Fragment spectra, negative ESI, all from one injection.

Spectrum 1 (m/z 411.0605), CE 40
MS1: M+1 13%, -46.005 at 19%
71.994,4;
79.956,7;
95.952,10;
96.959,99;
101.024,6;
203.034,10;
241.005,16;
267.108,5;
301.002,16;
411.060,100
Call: Ion formula probably C14H19O12S-. Estimated probability 0.73. RT 293 s.
Peak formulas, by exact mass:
- 96.959 HO4S-
- 101.024 C4H5O3-
- 203.034 C11H7O4-
- 411.060 C14H19O12S- precursor

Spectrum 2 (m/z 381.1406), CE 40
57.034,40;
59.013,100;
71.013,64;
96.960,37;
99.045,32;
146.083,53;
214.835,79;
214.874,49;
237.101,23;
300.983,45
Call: Ion formula probably C15H25O11-. The spectrum may be mixed. RT 293 s.

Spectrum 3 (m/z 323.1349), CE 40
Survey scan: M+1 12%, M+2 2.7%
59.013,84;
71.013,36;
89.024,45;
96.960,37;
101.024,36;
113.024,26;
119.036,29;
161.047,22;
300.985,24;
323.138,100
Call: No confident formula. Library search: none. RT 294 s.

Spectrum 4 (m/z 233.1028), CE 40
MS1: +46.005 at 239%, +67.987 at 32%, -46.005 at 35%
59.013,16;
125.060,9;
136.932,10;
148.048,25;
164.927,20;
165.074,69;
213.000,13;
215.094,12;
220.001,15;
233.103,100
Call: Composition C10H17O6-; not identified further. This scan alone may not settle the call. RT 294 s.

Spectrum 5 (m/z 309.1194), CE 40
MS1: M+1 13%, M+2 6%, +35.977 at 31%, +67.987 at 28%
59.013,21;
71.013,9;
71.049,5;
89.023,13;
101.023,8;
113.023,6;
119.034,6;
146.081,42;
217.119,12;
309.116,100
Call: Likely formula C12H22O9 ([M-H]-, ion C12H21O9-). This scan alone may not settle the call. Estimated probability 0.92. RT 294 s.
Peak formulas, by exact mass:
- 59.013 C2H3O2-
- 71.013 C3H3O2-
- 71.049 C4H7O-
- 89.023 C3H5O3-
- 101.023 C4H5O3-
- 113.023 C5H5O3-
- 119.034 C4H7O4-
- 309.116 C12H21O9- precursor

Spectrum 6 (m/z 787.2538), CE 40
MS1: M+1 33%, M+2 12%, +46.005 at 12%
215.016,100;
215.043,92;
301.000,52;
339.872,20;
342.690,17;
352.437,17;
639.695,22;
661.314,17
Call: Ion formula probably C31H47O23-. This scan alone may not settle the call. RT 294 s.

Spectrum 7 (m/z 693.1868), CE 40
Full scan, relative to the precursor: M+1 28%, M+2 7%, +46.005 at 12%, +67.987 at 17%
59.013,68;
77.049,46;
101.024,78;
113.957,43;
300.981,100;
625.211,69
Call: Ion formula probably C26H38NaO20-. This ion alone may not settle the call. Estimated probability 0.62. RT 294 s.
Peak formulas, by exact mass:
- 59.013 C2H3O2-
- 101.024 C4H5O3-

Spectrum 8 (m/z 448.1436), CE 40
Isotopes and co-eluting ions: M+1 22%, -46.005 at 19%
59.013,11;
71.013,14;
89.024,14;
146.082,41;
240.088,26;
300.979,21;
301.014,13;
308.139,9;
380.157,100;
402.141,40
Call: Ion formula probably C16H27NNaO12-. This ion alone may not settle the call. RT 294 s.

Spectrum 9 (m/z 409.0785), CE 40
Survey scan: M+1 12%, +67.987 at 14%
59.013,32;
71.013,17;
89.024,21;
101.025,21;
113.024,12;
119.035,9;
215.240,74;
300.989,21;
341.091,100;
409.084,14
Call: No confident formula. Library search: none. RT 294 s.

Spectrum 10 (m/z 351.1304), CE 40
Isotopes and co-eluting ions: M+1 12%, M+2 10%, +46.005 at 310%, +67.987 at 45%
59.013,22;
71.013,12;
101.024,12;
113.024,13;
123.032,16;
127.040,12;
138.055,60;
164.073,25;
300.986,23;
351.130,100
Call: No confident formula. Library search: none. RT 295 s.

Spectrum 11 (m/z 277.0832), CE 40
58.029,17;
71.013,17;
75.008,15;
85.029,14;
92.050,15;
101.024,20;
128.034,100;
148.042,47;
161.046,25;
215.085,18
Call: No confident formula. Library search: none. The spectrum may be mixed. RT 295 s.

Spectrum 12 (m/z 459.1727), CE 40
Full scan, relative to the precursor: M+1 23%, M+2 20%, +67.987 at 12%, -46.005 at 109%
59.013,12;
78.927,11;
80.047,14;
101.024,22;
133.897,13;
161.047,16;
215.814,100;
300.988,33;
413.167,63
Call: Ion formula probably C17H31O14-. This scan alone may not settle the call. Much of the strong signal is not assigned to this ion. RT 295 s.

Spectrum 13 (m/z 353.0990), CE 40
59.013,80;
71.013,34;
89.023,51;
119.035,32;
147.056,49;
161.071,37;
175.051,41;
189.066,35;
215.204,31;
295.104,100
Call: Likely formula C15H18N2O8 ([M-H]-, ion C15H17N2O8-). This scan alone may not settle the call. Estimated probability 0.85. The spectrum may be mixed. RT 295 s.
Peak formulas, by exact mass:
- 59.013 C2H3O2-
- 71.013 C3H3O2-
- 89.023 C3H5O3-
- 119.035 C4H7O4-
- 147.056 C8H7N2O-
- 161.071 C9H9N2O-
- 175.051 C9H7N2O2-
- 189.066 C10H9N2O2-
- 295.104 C14H17NO6-•

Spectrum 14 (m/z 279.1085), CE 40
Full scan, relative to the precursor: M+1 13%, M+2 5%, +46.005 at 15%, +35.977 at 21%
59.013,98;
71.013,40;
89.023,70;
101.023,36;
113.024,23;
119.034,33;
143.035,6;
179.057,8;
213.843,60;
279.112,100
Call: No confident formula. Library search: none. RT 295 s.

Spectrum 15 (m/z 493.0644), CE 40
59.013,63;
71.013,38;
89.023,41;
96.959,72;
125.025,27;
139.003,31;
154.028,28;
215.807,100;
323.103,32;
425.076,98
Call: No confident formula. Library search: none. The spectrum may be mixed. RT 296 s.

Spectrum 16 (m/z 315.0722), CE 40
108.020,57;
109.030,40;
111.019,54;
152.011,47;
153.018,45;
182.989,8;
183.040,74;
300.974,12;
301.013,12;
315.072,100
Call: Composition C13H15O9-; not identified further. Likely class: Organooxygen compounds. Estimated probability 1.00. The spectrum may be mixed. RT 296 s.
Peak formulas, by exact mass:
- 108.020 C6H4O2-•
- 109.030 C6H5O2-
- 152.011 C7H4O4-•
- 153.018 C7H5O4-
- 315.072 C13H15O9- precursor

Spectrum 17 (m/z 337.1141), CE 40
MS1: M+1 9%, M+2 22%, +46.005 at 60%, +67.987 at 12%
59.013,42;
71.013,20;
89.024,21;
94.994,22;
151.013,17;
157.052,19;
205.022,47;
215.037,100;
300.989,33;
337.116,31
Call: Ion formula probably C13H21O10-. This scan alone may not settle the call. Much of the strong signal is not assigned to this ion. RT 296 s.

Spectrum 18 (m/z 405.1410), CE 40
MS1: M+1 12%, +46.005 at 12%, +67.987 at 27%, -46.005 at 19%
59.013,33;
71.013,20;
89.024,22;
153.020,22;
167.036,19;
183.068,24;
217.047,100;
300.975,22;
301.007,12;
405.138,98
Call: No confident formula. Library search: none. RT 296 s.

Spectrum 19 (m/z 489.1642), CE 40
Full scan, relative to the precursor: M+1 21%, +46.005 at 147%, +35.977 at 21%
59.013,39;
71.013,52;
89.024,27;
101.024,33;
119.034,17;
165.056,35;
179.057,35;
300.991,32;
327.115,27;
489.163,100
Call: No confident formula. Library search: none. RT 296 s.

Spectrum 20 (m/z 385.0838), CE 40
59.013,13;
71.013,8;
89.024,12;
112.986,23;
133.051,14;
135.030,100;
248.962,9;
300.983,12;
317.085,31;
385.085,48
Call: No confident formula. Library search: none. The spectrum may be mixed. RT 296 s.

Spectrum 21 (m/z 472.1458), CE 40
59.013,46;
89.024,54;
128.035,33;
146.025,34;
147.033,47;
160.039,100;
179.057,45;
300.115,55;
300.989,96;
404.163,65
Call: No confident formula. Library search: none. The spectrum may be mixed. RT 296 s.

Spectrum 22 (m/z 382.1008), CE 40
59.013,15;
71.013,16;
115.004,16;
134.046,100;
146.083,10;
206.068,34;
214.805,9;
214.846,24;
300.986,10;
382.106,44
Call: Likely S-N6-succinyladenosine, O=C(O)CC(Nc1ncnc2c1ncn2C1OC(CO)C(O)C1O)C(=O)O (C14H17N5O8, [M-H]-). Likely class: Purine nucleosides. Estimated probability 0.88. The spectrum may be mixed. RT 296 s.
Chance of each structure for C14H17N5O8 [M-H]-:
- S-N6-succinyladenosine, O=C(O)CC(Nc1ncnc2c1ncn2C1OC(CO)C(O)C1O)C(=O)O 88%
- other 12%
Peak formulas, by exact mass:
- 59.013 C2H3O2- acetate or sugar cross-ring ion
- 71.013 C3H3O2-
- 115.004 C4H3O4-
- 134.046 C5H4N5- deprotonated adenine
- 206.068 C8H8N5O2-

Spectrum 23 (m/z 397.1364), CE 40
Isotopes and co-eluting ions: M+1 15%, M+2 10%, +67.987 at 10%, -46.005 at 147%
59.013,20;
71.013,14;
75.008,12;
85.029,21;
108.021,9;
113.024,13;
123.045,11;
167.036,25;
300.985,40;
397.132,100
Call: Composition C15H25O12-; not identified further. Estimated probability 0.97. RT 297 s.
Peak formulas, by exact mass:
- 59.013 C2H3O2-
- 71.013 C3H3O2-
- 75.008 C2H3O3-
- 85.029 C4H5O2-
- 108.021 C6H4O2-•
- 113.024 C5H5O3-
- 123.045 C7H7O2-
- 397.132 C15H25O12- precursor

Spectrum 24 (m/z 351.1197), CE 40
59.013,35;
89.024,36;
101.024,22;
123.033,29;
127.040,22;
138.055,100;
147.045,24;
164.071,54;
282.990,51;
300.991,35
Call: No confident formula. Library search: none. The spectrum may be mixed. RT 297 s.

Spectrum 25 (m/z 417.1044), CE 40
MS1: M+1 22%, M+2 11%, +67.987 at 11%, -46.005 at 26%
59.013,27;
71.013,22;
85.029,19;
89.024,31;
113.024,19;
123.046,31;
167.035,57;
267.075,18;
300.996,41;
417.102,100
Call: Composition C17H21O12-; not identified further. This scan alone may not settle the call. Estimated probability 0.93. RT 297 s.
Peak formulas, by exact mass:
- 59.013 C2H3O2-
- 71.013 C3H3O2-
- 85.029 C4H5O2-
- 89.024 C3H5O3-
- 113.024 C5H5O3-
- 167.035 C8H7O4-
- 417.102 C17H21O12- precursor

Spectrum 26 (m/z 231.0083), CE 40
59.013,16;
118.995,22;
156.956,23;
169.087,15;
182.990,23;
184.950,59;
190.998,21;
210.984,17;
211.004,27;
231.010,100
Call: No confident formula. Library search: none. The spectrum may be mixed. RT 298 s.

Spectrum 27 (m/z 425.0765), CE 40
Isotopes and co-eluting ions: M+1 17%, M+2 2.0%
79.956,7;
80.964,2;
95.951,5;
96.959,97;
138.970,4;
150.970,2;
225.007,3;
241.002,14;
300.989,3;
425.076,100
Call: Tentative formulas, best first: C16H17N4O8S- 0.15. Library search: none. RT 298 s.

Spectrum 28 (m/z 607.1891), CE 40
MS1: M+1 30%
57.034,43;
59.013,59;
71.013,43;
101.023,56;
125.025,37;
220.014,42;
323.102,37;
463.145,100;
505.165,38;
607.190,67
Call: No confident formula. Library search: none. RT 298 s.

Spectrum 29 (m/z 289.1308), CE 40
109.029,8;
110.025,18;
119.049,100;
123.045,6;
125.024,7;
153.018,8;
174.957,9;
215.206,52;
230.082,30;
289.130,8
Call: No confident formula. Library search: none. The spectrum may be mixed. RT 298 s.

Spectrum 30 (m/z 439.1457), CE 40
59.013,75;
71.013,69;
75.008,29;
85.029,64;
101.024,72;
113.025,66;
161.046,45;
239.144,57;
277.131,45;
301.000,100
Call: Ion formula probably C17H27O13-. This scan alone may not settle the call. The spectrum may be mixed. RT 298 s.

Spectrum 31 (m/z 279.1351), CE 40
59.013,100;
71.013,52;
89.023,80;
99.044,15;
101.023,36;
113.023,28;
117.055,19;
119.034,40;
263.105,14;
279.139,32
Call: No confident formula. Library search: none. The spectrum may be mixed. RT 298 s.

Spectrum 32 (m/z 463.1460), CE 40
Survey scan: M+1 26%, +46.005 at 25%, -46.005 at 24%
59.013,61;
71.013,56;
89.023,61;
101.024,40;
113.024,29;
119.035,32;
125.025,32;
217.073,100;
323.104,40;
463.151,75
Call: No confident formula. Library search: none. RT 298 s.

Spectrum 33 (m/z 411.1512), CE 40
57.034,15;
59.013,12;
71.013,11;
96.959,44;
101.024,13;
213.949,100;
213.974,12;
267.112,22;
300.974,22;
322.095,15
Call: Ion formula probably C16H27O12-. This scan alone may not settle the call. Much of the strong signal is not assigned to this ion. The spectrum may be mixed. RT 299 s.

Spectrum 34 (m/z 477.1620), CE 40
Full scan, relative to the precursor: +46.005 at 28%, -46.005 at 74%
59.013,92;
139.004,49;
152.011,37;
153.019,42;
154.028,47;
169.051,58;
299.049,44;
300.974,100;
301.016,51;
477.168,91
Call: No confident formula. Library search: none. RT 299 s.

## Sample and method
Species: Triticum aestivum
MS platform: Thermo Q Exactive HF-X Orbitrap
Preparation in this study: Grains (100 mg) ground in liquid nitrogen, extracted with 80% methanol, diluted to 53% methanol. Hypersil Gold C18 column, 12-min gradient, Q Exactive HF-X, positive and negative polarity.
Strain: Zhoumai 22
Material: grain
Extract: 80% methanol
Method: negative polarity, C18
This injection: sample source: wheat grains
Project: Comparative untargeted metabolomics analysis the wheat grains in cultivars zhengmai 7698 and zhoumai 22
